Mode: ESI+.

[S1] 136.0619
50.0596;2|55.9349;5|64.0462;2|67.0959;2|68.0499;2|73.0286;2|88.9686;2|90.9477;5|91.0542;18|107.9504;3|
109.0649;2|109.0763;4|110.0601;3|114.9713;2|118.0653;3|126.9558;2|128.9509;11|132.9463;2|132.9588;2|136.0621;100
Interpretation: Ion formula probably C5H6N5+. Retention 3 s.

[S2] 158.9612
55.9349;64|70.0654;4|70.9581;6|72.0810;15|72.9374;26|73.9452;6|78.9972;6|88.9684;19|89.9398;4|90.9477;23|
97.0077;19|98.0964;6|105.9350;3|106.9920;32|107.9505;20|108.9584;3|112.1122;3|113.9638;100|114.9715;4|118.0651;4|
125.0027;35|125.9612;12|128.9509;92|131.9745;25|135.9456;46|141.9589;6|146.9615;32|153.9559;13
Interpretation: Reads as inorganic or metal-containing ion. Retention 3 s.

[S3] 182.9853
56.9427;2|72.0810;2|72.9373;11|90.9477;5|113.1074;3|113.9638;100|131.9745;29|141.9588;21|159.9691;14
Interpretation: Reads as inorganic or metal-containing ion. Retention 4 s.

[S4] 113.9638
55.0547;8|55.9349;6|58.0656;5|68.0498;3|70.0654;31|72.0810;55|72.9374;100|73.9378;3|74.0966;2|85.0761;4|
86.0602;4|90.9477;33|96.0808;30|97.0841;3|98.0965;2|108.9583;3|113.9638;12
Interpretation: Likely iron adduct ion: FeC2H4NO+. This scan alone may not settle the call. Retention 4 s.

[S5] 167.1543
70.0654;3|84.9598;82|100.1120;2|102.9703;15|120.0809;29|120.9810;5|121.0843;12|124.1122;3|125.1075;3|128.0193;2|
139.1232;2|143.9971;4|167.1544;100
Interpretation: Composition C10H19N2+; not identified further. May be an in-source fragment. Much of the strong signal is not assigned to this ion. Retention 4 s.

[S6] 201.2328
71.9379;2|72.0811;3|86.0965;19 "C5H12N+"|88.9686;4|90.9478;2|113.9641;2|115.9798;4|116.9749;3|122.1178;3|128.1436;100 "C8H18N+ (loss of C4H11N)"|
128.9510;6|129.1471;10|131.9743;11|132.1022;4|132.9696;11|140.0284;3|149.9851;4|150.9803;4|155.0821;3|155.9750;5|
156.1018;2|159.9693;6|160.9648;5|177.9568;7|177.9802;5|184.0431;3|193.8613;3
Interpretation: C12H29N2+; most likely C12H28N2 as [M+H]+. No structure assigned. Likely class: Organonitrogen compounds. Retention 5 s.
Candidates for C12H28N2 [M+H]+, with the chance of each: N,N,N',N'-tetraethylbutane-1,4-diamine, CCN(CC)CCCCN(CC)CC 10%; something else 90%

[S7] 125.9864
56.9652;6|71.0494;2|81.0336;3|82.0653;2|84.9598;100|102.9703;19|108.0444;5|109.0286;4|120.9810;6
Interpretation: Likely calcium adduct ion: CaC3H4NO2+. Retention 5 s.

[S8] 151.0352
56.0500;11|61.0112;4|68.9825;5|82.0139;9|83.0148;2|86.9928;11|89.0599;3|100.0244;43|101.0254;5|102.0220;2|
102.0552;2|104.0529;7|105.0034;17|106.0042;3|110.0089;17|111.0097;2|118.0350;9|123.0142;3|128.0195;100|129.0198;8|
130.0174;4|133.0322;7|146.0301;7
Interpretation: Likely magnesium adduct ion: MgC5H7N2O2+. Retention 5 s.

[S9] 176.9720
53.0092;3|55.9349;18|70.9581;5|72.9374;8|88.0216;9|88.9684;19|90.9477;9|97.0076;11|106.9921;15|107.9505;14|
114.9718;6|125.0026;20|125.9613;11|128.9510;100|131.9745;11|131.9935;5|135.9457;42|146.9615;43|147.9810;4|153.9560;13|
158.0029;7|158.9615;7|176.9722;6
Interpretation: Reads as inorganic or metal-containing ion. Retention 6 s.

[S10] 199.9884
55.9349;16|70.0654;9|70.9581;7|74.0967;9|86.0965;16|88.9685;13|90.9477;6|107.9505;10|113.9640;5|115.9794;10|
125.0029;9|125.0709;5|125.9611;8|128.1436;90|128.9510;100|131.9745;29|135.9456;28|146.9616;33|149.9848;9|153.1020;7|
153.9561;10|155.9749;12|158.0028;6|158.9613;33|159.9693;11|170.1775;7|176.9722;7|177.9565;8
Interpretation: Reads as inorganic or metal-containing ion. Retention 6 s.

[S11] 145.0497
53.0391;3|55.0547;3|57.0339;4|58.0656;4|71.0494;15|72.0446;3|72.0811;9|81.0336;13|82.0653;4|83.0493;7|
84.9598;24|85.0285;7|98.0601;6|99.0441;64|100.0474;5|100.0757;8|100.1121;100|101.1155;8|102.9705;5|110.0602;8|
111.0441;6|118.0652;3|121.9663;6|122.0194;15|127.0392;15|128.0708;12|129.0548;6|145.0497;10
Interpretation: Composition C6H9O4+; not identified further. Much of the strong signal is not assigned to this ion. Retention 7 s.

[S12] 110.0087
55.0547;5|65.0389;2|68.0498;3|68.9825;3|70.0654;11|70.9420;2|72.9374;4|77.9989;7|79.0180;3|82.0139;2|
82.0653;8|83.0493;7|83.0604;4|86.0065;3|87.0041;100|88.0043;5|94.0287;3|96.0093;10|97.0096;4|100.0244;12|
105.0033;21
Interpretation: Likely magnesium adduct ion: MgC3H4NO2+. Retention 8 s.

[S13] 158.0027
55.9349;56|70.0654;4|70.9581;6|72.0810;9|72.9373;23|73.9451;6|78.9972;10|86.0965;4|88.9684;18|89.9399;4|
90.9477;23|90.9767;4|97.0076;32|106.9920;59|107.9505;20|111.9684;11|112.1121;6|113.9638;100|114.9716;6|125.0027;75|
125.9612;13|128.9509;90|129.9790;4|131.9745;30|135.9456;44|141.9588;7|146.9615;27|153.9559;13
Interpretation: Reads as inorganic or metal-containing ion. This scan alone may not settle the call. Retention 10 s.

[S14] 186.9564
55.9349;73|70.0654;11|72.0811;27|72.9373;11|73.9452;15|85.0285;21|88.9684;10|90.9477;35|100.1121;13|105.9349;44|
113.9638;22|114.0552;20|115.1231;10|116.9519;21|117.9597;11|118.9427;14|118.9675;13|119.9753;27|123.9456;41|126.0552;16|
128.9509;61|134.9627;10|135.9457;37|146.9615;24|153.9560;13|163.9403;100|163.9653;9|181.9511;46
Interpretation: Reads as inorganic or metal-containing ion. Retention 10 s.

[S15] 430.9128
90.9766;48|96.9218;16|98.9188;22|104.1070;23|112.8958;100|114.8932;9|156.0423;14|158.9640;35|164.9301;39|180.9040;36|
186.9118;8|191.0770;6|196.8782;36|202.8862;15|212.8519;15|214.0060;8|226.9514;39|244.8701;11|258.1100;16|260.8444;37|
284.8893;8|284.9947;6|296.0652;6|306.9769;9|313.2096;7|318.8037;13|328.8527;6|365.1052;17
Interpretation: Reads as inorganic or metal-containing ion. Retention 13 s.

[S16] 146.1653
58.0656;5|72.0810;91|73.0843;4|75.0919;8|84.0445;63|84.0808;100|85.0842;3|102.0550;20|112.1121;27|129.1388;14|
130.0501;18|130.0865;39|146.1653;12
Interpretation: Composition C7H20N3+; not identified further. Much of the strong signal is not assigned to this ion. Retention 14 s.

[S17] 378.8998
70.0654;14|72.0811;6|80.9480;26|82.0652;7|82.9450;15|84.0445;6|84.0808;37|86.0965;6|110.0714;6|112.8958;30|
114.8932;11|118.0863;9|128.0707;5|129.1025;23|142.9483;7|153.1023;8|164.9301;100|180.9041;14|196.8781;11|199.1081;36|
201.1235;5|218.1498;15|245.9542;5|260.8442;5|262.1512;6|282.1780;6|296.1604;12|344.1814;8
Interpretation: Small ions: 153.1023 C8H13N2O+, 129.1025 C6H13N2O+, 128.0707 C6H10NO2+, 118.0863 C5H12NO2+, 110.0714 C5H8N3+, 86.0965 C5H12N+, 84.0808 C5H10N+, 84.0445 C4H6NO+, 82.0652 C5H8N+, 72.0811 C4H10N+, 70.0654 C4H8N+. Retention 14 s.

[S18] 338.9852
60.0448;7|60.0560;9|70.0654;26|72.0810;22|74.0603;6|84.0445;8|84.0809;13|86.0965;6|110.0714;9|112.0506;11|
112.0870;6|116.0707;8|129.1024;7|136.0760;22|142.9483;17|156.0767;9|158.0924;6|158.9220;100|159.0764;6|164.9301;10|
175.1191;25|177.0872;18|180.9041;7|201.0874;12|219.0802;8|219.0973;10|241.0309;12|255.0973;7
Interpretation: Neutral losses: C6H12O6 to 158.9220. Small ions: 136.0760 C8H10NO+, 129.1024 C6H13N2O+, 116.0707 C5H10NO2+, 112.0870 C5H10N3+, 112.0506 C4H6N3O+, 110.0714 C5H8N3+, 86.0965 C5H12N+, 84.0809 C5H10N+, 84.0445 C4H6NO+, 74.0603 C3H8NO+, 72.0810 C4H10N+, 70.0654 C4H8N+, 60.0448 C2H6NO+. Retention 16 s.

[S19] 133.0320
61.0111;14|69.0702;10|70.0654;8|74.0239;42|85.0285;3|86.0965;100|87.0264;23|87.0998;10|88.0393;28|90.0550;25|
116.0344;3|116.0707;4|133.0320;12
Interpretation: Neutral losses: CH2O2 to 87.0264. Small ions: 69.0702 C5H9+. Retention 17 s.

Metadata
Sample origin: Prevotella buccae
Instrument: Q Exactive
Preparation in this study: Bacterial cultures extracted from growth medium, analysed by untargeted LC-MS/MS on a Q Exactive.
Sample: strain: G000184945 | Segatella buccae A021; material: bacterial culture; time: 72 h; treatment: bile acids added
Dataset: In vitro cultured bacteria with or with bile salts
